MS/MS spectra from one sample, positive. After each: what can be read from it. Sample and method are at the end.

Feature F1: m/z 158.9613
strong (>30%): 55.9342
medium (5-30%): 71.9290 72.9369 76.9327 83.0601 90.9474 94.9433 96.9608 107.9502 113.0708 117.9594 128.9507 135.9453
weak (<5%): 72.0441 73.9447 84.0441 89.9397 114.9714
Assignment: Likely inorganic or metal-containing ion. RT 237 s.

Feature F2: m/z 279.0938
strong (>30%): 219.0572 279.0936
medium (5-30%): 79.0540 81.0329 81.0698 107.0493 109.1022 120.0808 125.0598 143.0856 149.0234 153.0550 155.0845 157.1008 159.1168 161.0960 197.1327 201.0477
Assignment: Small ions: 153.0550 C8H9O3+, 120.0808 C8H10N+, 79.0540 C6H7+. No formula scored well. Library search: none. RT 268 s.

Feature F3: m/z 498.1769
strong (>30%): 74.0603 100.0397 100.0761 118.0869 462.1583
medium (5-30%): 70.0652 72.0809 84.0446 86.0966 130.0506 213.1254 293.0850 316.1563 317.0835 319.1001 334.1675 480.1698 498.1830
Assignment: Small ions: 100.0761 C5H10NO+, 100.0397 C4H6NO2+, 74.0603 C3H8NO+. No formula scored well. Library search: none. RT 256 s.

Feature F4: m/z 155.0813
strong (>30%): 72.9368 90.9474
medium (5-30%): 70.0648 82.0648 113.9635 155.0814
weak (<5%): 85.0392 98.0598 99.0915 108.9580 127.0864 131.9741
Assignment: Main product ions: 127.0864 C6H11N2O+, 82.0648 C5H8N+, 70.0648 C4H8N+. Ion formula probably C7H11N2O2+. Some main peaks are unassigned, so the spectrum may be mixed. RT 230 s.

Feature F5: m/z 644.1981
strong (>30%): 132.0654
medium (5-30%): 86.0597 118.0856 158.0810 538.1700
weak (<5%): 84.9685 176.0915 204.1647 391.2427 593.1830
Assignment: Small ions: 158.0810 C7H12NO3+, 132.0654 C5H10NO3+, 86.0597 C4H8NO+. No formula scored well. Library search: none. RT 263 s.

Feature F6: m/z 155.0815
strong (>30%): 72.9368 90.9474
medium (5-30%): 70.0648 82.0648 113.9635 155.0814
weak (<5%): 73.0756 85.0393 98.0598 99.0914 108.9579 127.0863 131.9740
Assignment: Peaks explained: 82.0648 C5H8N+, 70.0648 C4H8N+. Ion formula probably C7H11N2O2+. Some main peaks are unassigned, so the spectrum may be mixed. RT 251 s.

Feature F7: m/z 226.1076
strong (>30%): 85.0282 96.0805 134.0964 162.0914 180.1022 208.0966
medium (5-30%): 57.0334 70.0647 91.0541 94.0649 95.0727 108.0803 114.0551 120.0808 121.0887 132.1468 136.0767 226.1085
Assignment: Mass differences fit H2O to 208.0966, CH2O2 to 180.1022, CH2O2 + H2O to 162.0914, C5H8O4 to 94.0649. Main product ions: 162.0914 C10H12NO+, 134.0964 C9H12N+, 96.0805 C6H10N+. Tentatively 2-(2,5-dimethylpyrrol-1-yl)pentanedioic acid, Cc1ccc(C)n1C(CCC(=O)O)C(=O)O or a related isomer (C11H15NO4, [M+H]+). Likely class: Carboxylic acids and derivatives. RT 267 s.
Ranked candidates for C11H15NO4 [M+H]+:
  0.30 2-(2,5-dimethylpyrrol-1-yl)pentanedioic acid, Cc1ccc(C)n1C(CCC(=O)O)C(=O)O
  0.70 none of these

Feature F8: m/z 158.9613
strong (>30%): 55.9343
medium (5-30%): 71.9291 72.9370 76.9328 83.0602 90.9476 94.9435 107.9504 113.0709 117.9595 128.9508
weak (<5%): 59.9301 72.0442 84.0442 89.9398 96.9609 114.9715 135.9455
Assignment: Likely inorganic or metal-containing ion. RT 269 s.

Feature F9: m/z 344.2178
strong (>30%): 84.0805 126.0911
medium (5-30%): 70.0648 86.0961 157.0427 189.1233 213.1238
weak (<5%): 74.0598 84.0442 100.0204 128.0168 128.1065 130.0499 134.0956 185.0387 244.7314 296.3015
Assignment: C16H30N3O5+; most likely C16H29N3O5 as [M+H]+. No structure assigned. This ion alone may not settle the call. RT 222 s.

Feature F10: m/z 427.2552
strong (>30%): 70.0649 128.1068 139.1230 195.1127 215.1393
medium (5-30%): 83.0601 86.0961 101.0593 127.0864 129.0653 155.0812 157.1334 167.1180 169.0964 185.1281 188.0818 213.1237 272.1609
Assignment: Peaks explained: 215.1393 C10H19N2O3+, 195.1127 C10H15N2O2+, 70.0649 C4H8N+. C20H35N4O6+; most likely C20H34N4O6 as [M+H]+. No structure assigned. Likely class: Polypeptides. RT 223 s.
Ranked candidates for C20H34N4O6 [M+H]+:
  0.12 CC(=O)NC(CC(C)C)C(=O)NCC(=O)N1CCCC1C(=O)NC(C(=O)O)C(C)C (in silico)
  0.88 none of these

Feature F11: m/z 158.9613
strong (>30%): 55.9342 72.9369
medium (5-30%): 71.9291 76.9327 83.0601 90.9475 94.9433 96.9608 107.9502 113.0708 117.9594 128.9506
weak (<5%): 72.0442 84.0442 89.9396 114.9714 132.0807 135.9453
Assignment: Likely inorganic or metal-containing ion. RT 273 s.

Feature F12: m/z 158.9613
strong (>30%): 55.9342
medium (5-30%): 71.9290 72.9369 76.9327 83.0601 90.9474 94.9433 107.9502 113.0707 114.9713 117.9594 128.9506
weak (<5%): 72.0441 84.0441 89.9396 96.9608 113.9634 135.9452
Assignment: Likely inorganic or metal-containing ion. RT 252 s.

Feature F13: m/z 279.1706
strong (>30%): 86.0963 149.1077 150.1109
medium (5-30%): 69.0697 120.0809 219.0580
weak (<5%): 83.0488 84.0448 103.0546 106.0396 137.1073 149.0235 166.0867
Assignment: Peaks explained: 149.1077 C9H13N2+, 120.0809 C8H10N+, 86.0963 C5H12N+, 69.0697 C5H9+. Tentatively H-Ile-Phe, CCC(C)C(N)C(=O)NC(Cc1ccccc1)C(=O)O or a related isomer (C15H22N2O3, [M+H]+). Likely class: Carboxylic acids and derivatives. RT 225 s.
Ranked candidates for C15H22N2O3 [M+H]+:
  0.37 H-Ile-Phe, CCC(C)C(N)C(=O)NC(Cc1ccccc1)C(=O)O
  0.63 none of these

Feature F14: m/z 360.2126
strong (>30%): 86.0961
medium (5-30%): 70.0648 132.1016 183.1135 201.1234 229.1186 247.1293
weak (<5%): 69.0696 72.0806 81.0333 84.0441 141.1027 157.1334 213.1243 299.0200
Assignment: Fragments: 247.1293 C10H19N2O5+, 201.1234 C9H17N2O3+, 183.1135 C9H15N2O2+, 132.1016 C6H14NO2+, 86.0961 C5H12N+, 70.0648 C4H8N+. Tentatively Leu-Asp-Ile, CCC(C)C(NC(=O)C(CC(=O)O)NC(=O)C(N)CC(C)C)C(=O)O or a related isomer (C16H29N3O6, [M+H]+). RT 231 s.
Ranked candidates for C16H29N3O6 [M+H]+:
  0.13 Ile-Asp-Ile, CCC(C)C(N)C(=O)NC(CC(=O)O)C(=O)NC(C(=O)O)C(C)CC
  0.08 Leu-Asp-Ile, CCC(C)C(NC(=O)C(CC(=O)O)NC(=O)C(N)CC(C)C)C(=O)O
  0.06 Ile-Asp-Leu, CCC(C)C(N)C(=O)NC(CC(=O)O)C(=O)NC(CC(C)C)C(=O)O
  0.06 Leu-Asp-Leu, CC(C)CC(N)C(=O)NC(CC(=O)O)C(=O)NC(CC(C)C)C(=O)O
  0.67 none of these

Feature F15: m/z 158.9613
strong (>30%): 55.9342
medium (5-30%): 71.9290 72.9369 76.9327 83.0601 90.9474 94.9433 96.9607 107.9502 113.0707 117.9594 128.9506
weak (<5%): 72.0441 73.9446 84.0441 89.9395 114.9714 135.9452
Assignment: Likely inorganic or metal-containing ion. RT 224 s.

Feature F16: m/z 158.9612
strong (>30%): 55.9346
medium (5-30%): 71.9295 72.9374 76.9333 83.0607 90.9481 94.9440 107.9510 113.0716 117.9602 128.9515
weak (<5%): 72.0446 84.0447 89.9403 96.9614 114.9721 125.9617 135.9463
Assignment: Likely inorganic or metal-containing ion. RT 244 s.

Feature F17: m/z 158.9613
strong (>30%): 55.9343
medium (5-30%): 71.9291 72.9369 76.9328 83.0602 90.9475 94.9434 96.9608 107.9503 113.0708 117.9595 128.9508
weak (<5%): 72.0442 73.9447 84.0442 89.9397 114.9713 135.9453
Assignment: Likely inorganic or metal-containing ion. RT 256 s.

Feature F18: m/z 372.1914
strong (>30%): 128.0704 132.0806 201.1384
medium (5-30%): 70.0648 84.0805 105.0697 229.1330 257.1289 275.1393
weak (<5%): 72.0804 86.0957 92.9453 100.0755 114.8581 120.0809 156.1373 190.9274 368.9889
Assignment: Fragments: 201.1384 C13H17N2+, 132.0806 C9H10N+, 128.0704 C6H10NO2+, 84.0805 C5H10N+. C20H26N3O4+; most likely C20H25N3O4 as [M+H]+. No structure assigned. Likely class: Carboxylic acids and derivatives. RT 251 s.

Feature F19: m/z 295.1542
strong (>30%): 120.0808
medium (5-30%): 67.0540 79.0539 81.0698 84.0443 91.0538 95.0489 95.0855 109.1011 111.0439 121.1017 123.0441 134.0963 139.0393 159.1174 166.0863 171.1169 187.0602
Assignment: Small ions: 123.0441 C7H7O2+, 120.0808 C8H10N+, 84.0443 C4H6NO+. Often a marker: 120.0808 (phenylalanine immonium), 84.0443 (glutamate or glutamine fragment); isomers are possible. No formula scored well. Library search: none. RT 235 s.

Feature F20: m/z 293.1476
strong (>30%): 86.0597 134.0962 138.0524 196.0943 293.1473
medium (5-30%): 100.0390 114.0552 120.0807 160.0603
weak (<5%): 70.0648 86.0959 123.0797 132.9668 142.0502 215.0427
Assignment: C13H22N2NaO4+; most likely C13H22N2O4 as [M+Na]+. No structure assigned. This scan alone may not settle the call. RT 250 s.

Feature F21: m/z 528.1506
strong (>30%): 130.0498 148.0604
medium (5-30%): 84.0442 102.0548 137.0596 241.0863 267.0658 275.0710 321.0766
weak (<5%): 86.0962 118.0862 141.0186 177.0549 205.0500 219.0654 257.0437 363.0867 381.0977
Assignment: Small ions: 148.0604 C5H10NO4+, 130.0498 C5H8NO3+, 84.0442 C4H6NO+. Often a marker: 84.0442 (glutamate or glutamine fragment); isomers are possible. No formula scored well. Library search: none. RT 236 s.

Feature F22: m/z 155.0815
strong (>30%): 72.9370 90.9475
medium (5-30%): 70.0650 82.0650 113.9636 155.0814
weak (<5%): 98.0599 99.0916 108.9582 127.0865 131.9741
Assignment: Assigned ions: 82.0650 C5H8N+, 70.0650 C4H8N+. Ion formula probably C7H11N2O2+. Some main peaks are unassigned, so the spectrum may be mixed. RT 259 s.

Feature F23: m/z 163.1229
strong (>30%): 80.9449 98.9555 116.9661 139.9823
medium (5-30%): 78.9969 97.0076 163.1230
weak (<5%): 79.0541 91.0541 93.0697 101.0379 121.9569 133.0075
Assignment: Composition C10H15N2+; not identified further. Possibly formed in the source. Some main peaks are unassigned, so the spectrum may be mixed. RT 276 s.

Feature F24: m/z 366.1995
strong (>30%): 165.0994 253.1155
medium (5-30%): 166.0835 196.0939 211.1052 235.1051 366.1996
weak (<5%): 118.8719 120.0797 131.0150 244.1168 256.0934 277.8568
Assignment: C16H29N3NaO5+; most likely C16H29N3O5 as [M+Na]+. No structure assigned. RT 222 s.
Ranked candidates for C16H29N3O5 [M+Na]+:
  0.14 CCC(C)C(NC(=O)C(CCCCNC(C)=O)NC(C)=O)C(=O)O (in silico)
  0.05 CC(=O)NCCCCC(NC(C)=O)C(=O)NC(CC(C)C)C(=O)O (in silico)
  0.81 none of these

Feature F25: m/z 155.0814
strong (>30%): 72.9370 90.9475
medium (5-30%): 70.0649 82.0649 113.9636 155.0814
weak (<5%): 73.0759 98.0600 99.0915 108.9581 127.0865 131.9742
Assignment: Main product ions: 82.0649 C5H8N+, 70.0649 C4H8N+. Ion formula probably C7H11N2O2+. Some main peaks are unassigned, so the spectrum may be mixed. RT 245 s.

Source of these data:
Source: Amycolatopsis japonicum
Mass spectrometer: Orbitrap ID-X
Preparation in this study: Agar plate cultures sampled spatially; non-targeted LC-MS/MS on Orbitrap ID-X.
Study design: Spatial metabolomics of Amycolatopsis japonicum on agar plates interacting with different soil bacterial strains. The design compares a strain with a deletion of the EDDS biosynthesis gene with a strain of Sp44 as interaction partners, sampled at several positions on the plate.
Setting: agar plate
Dataset: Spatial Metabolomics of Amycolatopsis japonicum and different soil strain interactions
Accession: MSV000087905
